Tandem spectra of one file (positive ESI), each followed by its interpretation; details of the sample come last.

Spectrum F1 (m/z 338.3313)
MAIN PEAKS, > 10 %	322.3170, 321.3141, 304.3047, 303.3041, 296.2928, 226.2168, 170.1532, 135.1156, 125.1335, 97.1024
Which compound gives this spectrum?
Small ions: 125.1335 C9H17+, 97.1024 C7H13+. It comes off at 505 s.

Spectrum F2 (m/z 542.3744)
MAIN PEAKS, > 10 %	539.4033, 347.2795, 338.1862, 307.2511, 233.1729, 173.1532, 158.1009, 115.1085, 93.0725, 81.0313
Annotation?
No annotation. It comes off at 514 s.

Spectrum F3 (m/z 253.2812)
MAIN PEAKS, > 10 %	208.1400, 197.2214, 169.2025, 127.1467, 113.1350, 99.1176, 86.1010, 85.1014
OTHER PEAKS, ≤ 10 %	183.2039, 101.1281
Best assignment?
Unknown. It comes off at 517 s.

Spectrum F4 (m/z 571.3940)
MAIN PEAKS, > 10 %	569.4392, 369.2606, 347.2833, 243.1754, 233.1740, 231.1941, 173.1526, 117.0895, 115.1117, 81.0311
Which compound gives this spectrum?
Tentative formulas, best first: C30H55N2O8+, score 0.09. It comes off at 524 s.

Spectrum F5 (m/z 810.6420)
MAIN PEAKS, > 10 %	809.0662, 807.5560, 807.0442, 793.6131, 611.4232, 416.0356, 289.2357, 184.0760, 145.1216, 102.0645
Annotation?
Precursor loses NH3 to 793.6131. Small ions: 102.0645 C3H8N3O+. It comes off at 535 s.

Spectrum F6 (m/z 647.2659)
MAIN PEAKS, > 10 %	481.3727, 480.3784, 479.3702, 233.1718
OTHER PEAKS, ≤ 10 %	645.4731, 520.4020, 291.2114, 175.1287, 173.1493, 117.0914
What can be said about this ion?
Not annotated. It comes off at 541 s.

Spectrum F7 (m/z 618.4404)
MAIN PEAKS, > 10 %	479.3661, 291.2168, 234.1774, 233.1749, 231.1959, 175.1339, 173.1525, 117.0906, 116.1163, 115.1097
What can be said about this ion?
Small ions: 116.1163 C5H14N3+. It comes off at 542 s.

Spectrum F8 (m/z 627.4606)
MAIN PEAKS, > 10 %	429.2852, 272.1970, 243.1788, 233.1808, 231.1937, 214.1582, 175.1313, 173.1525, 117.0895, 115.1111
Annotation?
Tentative composition C32H67O11+. Confidence 0.59. It comes off at 546 s.
Assigned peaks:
- 115.1111 C7H15O+
- 117.0895 C6H13O2+
- 173.1525 C10H21O2+
- 175.1313 C9H19O3+
- 231.1937 C13H27O3+

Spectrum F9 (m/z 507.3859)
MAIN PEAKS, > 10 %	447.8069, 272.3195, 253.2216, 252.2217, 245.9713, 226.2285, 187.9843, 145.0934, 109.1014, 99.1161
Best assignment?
Small ions: 99.1161 C7H15+. It comes off at 564 s.

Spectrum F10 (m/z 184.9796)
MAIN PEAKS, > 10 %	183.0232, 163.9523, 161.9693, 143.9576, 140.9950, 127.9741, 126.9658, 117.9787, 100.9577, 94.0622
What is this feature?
Likely inorganic or metal-containing ion. Confidence 0.80. It comes off at 576 s.

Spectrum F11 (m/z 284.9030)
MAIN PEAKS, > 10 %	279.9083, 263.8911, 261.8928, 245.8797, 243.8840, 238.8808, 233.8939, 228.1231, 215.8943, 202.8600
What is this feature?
Likely inorganic or metal-containing ion. A better scan would help confirm this. Confidence 0.78. It comes off at 588 s.

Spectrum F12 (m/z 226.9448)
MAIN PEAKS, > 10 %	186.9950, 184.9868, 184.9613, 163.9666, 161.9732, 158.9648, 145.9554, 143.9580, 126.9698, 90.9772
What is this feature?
Likely inorganic or metal-containing ion. A better scan would help confirm this. Confidence 0.62. It comes off at 597 s.

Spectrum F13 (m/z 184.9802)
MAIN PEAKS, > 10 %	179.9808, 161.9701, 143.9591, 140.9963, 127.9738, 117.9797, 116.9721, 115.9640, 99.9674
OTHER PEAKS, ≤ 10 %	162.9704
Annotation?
Likely inorganic or metal-containing ion. Confidence 0.80. It comes off at 599 s.

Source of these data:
Source: Homo sapiens
Instrument: maXis
Preparation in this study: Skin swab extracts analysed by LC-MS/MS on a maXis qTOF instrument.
Material: skin swab extract
Project: skin swabs
